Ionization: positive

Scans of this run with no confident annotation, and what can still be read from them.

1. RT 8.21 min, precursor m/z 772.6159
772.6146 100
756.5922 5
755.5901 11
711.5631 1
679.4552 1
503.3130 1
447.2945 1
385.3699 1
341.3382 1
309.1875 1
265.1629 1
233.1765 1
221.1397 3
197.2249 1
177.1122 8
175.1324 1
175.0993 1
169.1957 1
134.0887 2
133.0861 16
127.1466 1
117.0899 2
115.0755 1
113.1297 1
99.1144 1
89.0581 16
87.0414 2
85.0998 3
Best ion formula, uncertain: C40H86NO12+. This ion alone may not settle the call. Confidence 0.61.
Peaks: 115.0755: C6H11O2+ | 117.0899: C6H13O2+ | 133.0861: C6H13O3+ | 169.1957: C12H25+ | 175.1324: C9H19O3+ | 177.1122: C8H17O4+ | 221.1397: C13H19NO2+• | 265.1629: C12H25O6+ | 711.5631: C38H79O11+ (loss of C2H7NO) | 755.5901: C40H83O12+ (loss of NH3) | 772.6146: C40H86NO12+ (precursor)

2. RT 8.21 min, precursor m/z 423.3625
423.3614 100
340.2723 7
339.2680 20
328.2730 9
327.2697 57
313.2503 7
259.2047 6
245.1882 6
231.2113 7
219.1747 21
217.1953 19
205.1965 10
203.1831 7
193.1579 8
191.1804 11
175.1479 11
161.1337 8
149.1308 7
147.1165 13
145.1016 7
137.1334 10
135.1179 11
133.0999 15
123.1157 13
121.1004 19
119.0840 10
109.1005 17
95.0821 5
Ion C30H47O+, likely [M+H]+ of C30H46O; structure open.

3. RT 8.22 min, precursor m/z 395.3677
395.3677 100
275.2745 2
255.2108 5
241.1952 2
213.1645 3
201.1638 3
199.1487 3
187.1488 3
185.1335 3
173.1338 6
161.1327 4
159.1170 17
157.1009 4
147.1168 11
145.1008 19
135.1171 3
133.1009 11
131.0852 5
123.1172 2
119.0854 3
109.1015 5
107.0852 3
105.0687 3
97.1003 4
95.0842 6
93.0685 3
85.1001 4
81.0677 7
Best ion formula, uncertain: C29H47+. Likely class: Steroids and steroid derivatives. Confidence 0.88.
Peaks: 85.1001: C6H13+ | 97.1003: C7H13+ | 105.0687: C8H9+ | 107.0852: C8H11+ | 109.1015: C8H13+ | 119.0854: C9H11+ | 123.1172: C9H15+ | 131.0852: C10H11+ | 133.1009: C10H13+ | 135.1171: C10H15+ | 145.1008: C11H13+ | 147.1168: C11H15+ | 157.1009: C12H13+ | 159.1170: C12H15+ | 161.1327: C12H17+ | 187.1488: C14H19+ | 199.1487: C15H19+ | 201.1638: C15H21+ | 241.1952: C18H25+ | 255.2108: C19H27+ | 395.3677: C29H47+ (precursor)
Candidates, with the chance of each: 19% Ikshusterol, CCC(CCC(C)C1CCC2C3C(O)C=C4CC(O)CCC4(C)C3CCC12C)C(C)C as [M+H-2H2O]+ | 4% Stigmast-4-ene-3,6-diol, CCC(CCC(C)C1CCC2C3CC(O)C4=CC(O)CCC4(C)C3CCC12C)C(C)C as [M+H-2H2O]+ | 4% CCC(CCC(C)C1CCC2C3C=CC4=CC=CCC4(C)C3CCC12C)C(C)C as [M+H]+ | 73% other

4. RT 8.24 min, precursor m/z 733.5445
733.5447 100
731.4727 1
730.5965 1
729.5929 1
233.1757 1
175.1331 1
Composition C38H78NaO11+; not identified further. This ion alone may not settle the call.

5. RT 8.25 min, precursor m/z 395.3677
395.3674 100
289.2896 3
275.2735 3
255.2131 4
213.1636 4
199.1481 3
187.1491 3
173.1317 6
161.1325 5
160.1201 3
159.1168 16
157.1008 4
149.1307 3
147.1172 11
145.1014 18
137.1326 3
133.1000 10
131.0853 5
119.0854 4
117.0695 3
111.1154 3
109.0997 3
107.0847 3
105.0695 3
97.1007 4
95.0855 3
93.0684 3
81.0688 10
Best ion formula, uncertain: C29H47+. Likely class: Steroids and steroid derivatives. Confidence 0.88.
Peaks: 81.0688: C6H9+ | 95.0855: C7H11+ | 97.1007: C7H13+ | 105.0695: C8H9+ | 107.0847: C8H11+ | 117.0695: C9H9+ | 119.0854: C9H11+ | 131.0853: C10H11+ | 133.1000: C10H13+ | 137.1326: C10H17+ | 145.1014: C11H13+ | 147.1172: C11H15+ | 157.1008: C12H13+ | 159.1168: C12H15+ | 161.1325: C12H17+ | 173.1317: C13H17+ | 199.1481: C15H19+ | 213.1636: C16H21+ | 275.2735: C20H35+ | 289.2896: C21H37+ | 395.3674: C29H47+ (precursor)
Candidates, with the chance of each: 19% Ikshusterol, CCC(CCC(C)C1CCC2C3C(O)C=C4CC(O)CCC4(C)C3CCC12C)C(C)C as [M+H-2H2O]+ | 4% Stigmast-4-ene-3,6-diol, CCC(CCC(C)C1CCC2C3CC(O)C4=CC(O)CCC4(C)C3CCC12C)C(C)C as [M+H-2H2O]+ | 4% CCC(CCC(C)C1CCC2C3C=CC4=CC=CCC4(C)C3CCC12C)C(C)C as [M+H]+ | 73% other

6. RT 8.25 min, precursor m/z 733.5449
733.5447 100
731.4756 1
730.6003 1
Best ion formula, uncertain: C38H78NaO11+. This ion alone may not settle the call.

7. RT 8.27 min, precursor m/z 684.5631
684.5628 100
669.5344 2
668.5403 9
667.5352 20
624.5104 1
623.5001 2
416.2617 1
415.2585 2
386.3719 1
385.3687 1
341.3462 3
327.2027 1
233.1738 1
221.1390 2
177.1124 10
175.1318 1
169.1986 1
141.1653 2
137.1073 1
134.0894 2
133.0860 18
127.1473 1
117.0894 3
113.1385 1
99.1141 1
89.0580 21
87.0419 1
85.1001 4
Ion C36H78NO10+, likely [M+NH4]+ of C36H74O10; structure open. A better scan would help confirm this. Confidence 0.82.
Peaks: 85.1001: C6H13+ | 127.1473: C9H19+ | 175.1318: C9H19O3+ | 233.1738: C12H25O4+ | 667.5352: C36H75O10+ (loss of NH3) | 684.5628: C36H78NO10+ (precursor)
Candidates for C36H74O10 [M+NH4]+, with the chance of each: 34% CCCCCCCCCCCCCCCCCCOCCOCCOCCOCCOCCOCCOCCOCCOCCO | 66% other

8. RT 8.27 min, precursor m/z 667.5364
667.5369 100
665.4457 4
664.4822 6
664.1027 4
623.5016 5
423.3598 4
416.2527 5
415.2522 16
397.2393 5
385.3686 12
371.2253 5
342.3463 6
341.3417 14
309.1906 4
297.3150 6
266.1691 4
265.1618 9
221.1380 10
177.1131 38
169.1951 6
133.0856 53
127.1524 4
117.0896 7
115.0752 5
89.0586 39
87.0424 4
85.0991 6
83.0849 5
[M+H]+ of C36H74O10; a weak lead is CCCCCCCCCCCCCCCCCCOCCOCCOCCOCCOCCOCCOCCOCCOCCO or something close to it. Confidence 0.50.
Peaks: 83.0849: C6H11+ | 115.0752: C6H11O2+ | 169.1951: C12H25+ | 297.3150: C20H41O+ | 309.1906: C14H29O7+ | 341.3417: C22H45O2+ | 371.2253: C16H35O9+ | 385.3686: C24H49O3+ | 415.2522: C18H39O10+ | 667.5369: C36H75O10+ (precursor)
Candidates for C36H74O10 [M+H]+, with the chance of each: 40% CCCCCCCCCCCCCCCCCCOCCOCCOCCOCCOCCOCCOCCOCCOCCO | 60% other

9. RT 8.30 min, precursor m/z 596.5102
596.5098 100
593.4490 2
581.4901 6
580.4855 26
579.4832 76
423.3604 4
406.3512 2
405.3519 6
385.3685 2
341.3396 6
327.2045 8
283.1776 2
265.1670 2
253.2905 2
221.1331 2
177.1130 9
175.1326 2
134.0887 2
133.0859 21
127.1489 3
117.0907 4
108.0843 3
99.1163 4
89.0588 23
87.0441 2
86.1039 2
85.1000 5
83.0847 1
[M+NH4]+ of C32H66O8; a weak lead is CCCCCCCCCCCCCCCCCCOCCOCCOCCOCCOCCOCCOCCO or something close to it. Likely class: Organooxygen compounds. Confidence 0.52.
Peaks: 99.1163: C7H15+ | 117.0907: C6H13O2+ | 579.4832: C32H67O8+ (loss of NH3) | 596.5098: C32H70NO8+ (precursor)
Candidates for C32H66O8 [M+NH4]+, with the chance of each: 52% CCCCCCCCCCCCCCCCCCOCCOCCOCCOCCOCCOCCOCCO | 48% other

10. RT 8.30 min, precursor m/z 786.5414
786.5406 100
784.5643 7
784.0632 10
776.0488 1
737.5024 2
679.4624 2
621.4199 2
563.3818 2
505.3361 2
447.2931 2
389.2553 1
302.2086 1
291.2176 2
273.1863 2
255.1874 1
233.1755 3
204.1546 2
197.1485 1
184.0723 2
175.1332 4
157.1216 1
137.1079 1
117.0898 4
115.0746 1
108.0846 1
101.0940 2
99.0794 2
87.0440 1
Best ion formula, uncertain: C46H77NO7P+. A better scan would help confirm this.

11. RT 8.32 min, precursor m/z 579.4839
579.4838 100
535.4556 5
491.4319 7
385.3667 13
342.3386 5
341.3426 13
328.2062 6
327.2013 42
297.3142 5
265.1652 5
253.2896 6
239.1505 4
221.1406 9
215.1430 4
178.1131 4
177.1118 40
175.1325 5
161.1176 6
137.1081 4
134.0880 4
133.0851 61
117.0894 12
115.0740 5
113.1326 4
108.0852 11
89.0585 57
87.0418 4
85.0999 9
[M+H]+ of C32H66O8; a weak lead is CCCCCCCCCCCCCCCCCCOCCOCCOCCOCCOCCOCCOCCO or something close to it. Confidence 0.51.
Peaks: 113.1326: C8H17+ | 161.1176: C8H17O3+ | 175.1325: C9H19O3+ | 215.1430: C15H19O+ | 253.2896: C18H37+ | 265.1652: C12H25O6+ | 297.3142: C20H41O+ | 327.2013: C14H31O8+ | 385.3667: C24H49O3+ | 491.4319: C28H59O6+ (loss of C4H8O2) | 535.4556: C30H63O7+ (loss of C2H4O) | 579.4838: C32H67O8+ (precursor)
Candidates for C32H66O8 [M+H]+, with the chance of each: 40% CCCCCCCCCCCCCCCCCCOCCOCCOCCOCCOCCOCCOCCO | 60% other

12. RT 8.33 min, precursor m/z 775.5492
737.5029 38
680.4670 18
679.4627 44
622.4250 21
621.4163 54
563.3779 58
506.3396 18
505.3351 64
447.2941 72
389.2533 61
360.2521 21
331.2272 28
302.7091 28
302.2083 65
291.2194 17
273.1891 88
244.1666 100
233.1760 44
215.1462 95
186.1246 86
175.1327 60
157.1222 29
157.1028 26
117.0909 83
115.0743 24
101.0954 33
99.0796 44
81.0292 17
Small ions: 157.1222 C9H17O2+, 117.0909 C6H13O2+. Formula: undetermined. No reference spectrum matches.

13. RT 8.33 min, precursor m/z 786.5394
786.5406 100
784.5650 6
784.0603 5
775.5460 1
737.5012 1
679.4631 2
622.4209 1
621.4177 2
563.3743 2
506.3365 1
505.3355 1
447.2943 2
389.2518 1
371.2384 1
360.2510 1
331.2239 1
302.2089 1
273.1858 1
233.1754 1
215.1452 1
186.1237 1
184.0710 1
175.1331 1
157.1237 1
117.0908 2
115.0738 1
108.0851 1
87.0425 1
Best ion formula, uncertain: C46H77NO7P+. A better scan would help confirm this.

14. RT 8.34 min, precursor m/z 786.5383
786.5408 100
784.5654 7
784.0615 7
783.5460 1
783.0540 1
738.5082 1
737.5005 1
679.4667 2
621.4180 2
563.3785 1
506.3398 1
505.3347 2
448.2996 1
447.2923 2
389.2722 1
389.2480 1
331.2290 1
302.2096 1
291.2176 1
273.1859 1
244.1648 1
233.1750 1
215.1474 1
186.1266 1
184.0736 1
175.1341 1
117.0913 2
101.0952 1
Best ion formula, uncertain: C44H78NNaO7P+. This ion alone may not settle the call.

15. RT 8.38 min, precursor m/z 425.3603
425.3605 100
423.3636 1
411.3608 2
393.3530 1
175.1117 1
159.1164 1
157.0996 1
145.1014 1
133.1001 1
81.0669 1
Composition C24H50NaO4+; not identified further. This ion alone may not settle the call.
